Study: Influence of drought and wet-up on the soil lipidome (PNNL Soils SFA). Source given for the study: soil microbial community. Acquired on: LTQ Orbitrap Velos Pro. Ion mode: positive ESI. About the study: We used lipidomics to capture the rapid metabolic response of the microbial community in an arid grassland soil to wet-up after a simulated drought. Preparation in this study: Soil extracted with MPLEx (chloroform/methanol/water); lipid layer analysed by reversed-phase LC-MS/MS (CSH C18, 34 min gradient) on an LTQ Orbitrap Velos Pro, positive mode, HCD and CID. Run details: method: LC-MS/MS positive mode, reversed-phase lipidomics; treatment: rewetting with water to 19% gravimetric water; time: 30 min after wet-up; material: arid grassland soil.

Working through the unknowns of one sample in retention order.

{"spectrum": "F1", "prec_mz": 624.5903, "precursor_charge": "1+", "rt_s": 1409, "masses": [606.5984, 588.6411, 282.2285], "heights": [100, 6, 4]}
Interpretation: Composition C39H78NO4+; not identified further. A better scan would help confirm this.

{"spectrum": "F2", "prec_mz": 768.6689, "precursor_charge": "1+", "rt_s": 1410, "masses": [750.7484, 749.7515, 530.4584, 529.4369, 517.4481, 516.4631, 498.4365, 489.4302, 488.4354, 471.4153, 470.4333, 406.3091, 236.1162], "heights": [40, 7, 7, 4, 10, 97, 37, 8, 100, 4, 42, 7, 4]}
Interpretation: Composition C46H90NO7+; not identified further. A better scan would help confirm this.

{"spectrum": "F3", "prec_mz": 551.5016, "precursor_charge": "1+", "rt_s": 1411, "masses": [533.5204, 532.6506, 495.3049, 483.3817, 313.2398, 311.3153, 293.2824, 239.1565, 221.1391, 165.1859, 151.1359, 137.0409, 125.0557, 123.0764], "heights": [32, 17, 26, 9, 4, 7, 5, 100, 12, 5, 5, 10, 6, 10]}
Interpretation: Composition C35H67O4+; not identified further. A better scan would help confirm this.
